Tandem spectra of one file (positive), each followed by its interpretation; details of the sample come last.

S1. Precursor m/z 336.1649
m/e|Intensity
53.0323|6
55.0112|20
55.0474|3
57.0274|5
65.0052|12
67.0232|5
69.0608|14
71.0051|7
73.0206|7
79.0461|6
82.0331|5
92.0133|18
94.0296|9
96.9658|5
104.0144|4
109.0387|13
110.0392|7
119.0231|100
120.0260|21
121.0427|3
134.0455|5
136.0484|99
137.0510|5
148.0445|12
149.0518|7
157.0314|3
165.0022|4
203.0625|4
Ion formula probably C15H22N5O4+. This scan alone may not settle the call. Estimated probability 0.85. Retention 1.2 min.

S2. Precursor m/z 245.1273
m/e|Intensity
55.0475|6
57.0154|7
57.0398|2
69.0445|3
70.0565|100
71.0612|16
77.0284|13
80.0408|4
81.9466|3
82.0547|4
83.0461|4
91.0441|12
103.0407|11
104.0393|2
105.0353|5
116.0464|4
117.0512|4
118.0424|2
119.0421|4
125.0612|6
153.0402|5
Ion formula probably C14H17N2O2+. This scan alone may not settle the call. Much of the strong signal is not assigned to this ion. Retention 1.3 min.

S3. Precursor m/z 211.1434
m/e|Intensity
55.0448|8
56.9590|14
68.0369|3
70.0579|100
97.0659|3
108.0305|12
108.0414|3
Ion formula C11H19N2O2+; adduct and structure open. This scan alone may not settle the call. Much of the strong signal is not assigned to this ion. Retention 1.3 min.

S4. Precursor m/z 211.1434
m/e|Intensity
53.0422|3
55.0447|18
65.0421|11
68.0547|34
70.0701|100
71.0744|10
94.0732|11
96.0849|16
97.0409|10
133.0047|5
Ion formula C11H19N2O2+; adduct and structure open. This scan alone may not settle the call. Much of the strong signal is not assigned to this ion. Retention 1.3 min.

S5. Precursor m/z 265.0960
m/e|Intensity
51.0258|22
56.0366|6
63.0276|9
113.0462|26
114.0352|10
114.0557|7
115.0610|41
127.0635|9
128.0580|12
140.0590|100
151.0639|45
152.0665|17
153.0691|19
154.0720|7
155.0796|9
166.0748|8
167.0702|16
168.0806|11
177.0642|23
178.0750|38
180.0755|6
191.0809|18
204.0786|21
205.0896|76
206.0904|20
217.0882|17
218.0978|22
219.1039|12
Ion formula probably C16H13N2O2+. This scan alone may not settle the call. Retention 1.3 min.

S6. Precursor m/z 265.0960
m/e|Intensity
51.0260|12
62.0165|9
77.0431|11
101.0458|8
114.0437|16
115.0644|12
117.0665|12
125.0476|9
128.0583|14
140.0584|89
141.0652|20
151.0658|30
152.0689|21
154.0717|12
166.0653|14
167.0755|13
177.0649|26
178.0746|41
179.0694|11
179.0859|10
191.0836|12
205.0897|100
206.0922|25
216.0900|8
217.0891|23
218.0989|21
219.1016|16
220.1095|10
Ion formula C16H13N2O2+; adduct and structure open. This scan alone may not settle the call. Retention 1.3 min.

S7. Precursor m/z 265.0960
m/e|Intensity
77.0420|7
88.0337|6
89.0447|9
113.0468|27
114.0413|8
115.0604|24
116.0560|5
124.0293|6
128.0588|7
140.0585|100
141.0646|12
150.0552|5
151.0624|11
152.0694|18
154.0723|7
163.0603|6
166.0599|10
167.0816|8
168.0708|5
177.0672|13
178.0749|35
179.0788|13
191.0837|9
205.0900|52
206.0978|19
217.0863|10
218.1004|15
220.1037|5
Likely formula C16H12N2O2 ([M+H]+, ion C16H13N2O2+). This scan alone may not settle the call. Estimated probability 0.80. Retention 1.3 min.
Ranked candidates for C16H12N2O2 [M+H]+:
Perlolyrine, OCc1ccc(-c2nccc3c2[nH]c2ccccc23)o1, p=0.17
not listed, p=0.83

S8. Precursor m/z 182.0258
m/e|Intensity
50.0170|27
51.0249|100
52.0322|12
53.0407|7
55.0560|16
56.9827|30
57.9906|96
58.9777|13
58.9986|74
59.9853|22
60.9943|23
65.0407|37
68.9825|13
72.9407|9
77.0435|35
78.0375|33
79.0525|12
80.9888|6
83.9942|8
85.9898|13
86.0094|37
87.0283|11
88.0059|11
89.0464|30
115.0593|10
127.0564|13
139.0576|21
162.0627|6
Ion formula probably C8H8NO2S+. This scan alone may not settle the call. Much of the strong signal is not assigned to this ion. Retention 1.3 min.

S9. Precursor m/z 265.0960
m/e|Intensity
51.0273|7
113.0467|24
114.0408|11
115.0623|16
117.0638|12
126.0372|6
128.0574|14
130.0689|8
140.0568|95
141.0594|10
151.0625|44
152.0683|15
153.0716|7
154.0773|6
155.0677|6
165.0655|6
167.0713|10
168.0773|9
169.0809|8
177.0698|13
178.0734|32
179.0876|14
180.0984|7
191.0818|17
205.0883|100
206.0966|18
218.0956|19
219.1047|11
Likely formula C16H12N2O2 ([M+H]+, ion C16H13N2O2+). This scan alone may not settle the call. Estimated probability 0.80. Retention 1.3 min.
Ranked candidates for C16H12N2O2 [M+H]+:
Perlolyrine, OCc1ccc(-c2nccc3c2[nH]c2ccccc23)o1, p=0.17
not listed, p=0.83

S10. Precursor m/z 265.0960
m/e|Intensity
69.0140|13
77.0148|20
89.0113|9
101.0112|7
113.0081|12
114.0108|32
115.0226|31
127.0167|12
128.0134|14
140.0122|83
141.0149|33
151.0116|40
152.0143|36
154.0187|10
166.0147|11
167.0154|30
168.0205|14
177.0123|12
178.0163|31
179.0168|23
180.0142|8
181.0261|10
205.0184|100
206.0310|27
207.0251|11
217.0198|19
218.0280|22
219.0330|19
Ion formula probably C16H13N2O2+. This scan alone may not settle the call. Much of the strong signal is not assigned to this ion. Retention 1.3 min.

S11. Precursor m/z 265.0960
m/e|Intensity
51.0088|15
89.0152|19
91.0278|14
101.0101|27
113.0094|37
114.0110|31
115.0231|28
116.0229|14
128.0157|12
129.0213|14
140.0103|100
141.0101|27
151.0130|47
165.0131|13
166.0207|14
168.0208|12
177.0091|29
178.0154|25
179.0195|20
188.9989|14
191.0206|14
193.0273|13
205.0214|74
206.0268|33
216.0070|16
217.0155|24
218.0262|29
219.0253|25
Ion formula probably C16H13N2O2+. This scan alone may not settle the call. Much of the strong signal is not assigned to this ion. Retention 1.3 min.

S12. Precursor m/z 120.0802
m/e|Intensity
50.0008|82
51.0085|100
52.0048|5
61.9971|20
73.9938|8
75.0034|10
Ion formula probably C8H10N+. This scan alone may not settle the call. Much of the strong signal is not assigned to this ion. Retention 1.3 min.

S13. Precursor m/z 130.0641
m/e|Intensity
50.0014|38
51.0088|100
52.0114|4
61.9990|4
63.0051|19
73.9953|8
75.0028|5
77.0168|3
Likely Quinoline, c1ccc2ncccc2c1 (C9H7N, [M+H]+). Estimated probability 0.74. Retention 1.4 min.
Ranked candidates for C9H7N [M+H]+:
Quinoline, c1ccc2ncccc2c1, p=0.74
Isoquinoline, c1ccc2cnccc2c1, p=0.06
not listed, p=0.20

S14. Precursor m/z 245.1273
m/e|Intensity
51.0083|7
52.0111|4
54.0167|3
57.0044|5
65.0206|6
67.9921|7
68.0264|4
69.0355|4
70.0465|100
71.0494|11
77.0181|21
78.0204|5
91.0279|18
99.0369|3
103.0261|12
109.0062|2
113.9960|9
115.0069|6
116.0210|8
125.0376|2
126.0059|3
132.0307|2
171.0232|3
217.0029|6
Ion formula probably C14H17N2O2+. This scan alone may not settle the call. Much of the strong signal is not assigned to this ion. Retention 1.4 min.

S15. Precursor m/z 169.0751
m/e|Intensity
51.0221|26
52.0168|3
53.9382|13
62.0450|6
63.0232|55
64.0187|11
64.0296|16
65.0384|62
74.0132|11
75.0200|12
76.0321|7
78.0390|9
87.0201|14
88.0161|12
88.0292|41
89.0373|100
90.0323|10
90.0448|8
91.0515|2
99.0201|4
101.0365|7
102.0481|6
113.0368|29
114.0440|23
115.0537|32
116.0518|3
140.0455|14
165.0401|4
[M+H]+ of C11H8N2; best candidate, uncertain: Norharman, c1ccc2c(c1)[nH]c1cnccc12. Estimated probability 0.52. Retention 1.4 min.
Ranked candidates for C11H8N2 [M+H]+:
Norharman, c1ccc2c(c1)[nH]c1cnccc12, p=0.52
C1=Cc2c[nH]c3cccc(c23)C=N1, p=0.04
not listed, p=0.44

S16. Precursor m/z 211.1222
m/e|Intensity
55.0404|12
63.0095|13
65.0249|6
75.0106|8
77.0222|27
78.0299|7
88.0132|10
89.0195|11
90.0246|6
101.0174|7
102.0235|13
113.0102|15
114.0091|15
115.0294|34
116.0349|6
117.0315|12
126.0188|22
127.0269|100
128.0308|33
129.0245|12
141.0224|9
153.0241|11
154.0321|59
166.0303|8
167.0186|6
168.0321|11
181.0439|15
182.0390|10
Ion formula C14H15N2+; adduct and structure open. This scan alone may not settle the call. Much of the strong signal is not assigned to this ion. Retention 1.4 min.

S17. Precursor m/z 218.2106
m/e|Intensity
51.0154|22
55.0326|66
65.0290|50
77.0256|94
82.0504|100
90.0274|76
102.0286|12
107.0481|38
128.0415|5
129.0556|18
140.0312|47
Ion formula probably C12H28NO2+. This scan alone may not settle the call. Much of the strong signal is not assigned to this ion. Retention 1.4 min.

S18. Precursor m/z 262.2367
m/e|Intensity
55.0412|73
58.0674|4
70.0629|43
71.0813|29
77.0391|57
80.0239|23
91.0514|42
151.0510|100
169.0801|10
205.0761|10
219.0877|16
Ion formula probably C14H32NO3+. This scan alone may not settle the call. Much of the strong signal is not assigned to this ion. Retention 1.5 min.

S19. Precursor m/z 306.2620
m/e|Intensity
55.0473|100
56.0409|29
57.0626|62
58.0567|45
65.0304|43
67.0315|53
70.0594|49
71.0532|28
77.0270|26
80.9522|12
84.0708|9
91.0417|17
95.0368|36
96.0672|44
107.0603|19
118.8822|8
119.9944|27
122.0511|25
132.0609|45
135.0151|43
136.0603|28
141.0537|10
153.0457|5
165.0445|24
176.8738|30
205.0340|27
Ion formula probably C16H36NO4+. This scan alone may not settle the call. Much of the strong signal is not assigned to this ion. Retention 1.5 min.

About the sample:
Organism: Antarctic bacteria
Acquired on: Agilent QTOF
Preparation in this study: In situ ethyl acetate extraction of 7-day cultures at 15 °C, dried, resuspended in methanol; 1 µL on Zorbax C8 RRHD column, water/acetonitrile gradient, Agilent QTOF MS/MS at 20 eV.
Medium: IMA
Treatment: sodium nitroprusside (SNP)
Title: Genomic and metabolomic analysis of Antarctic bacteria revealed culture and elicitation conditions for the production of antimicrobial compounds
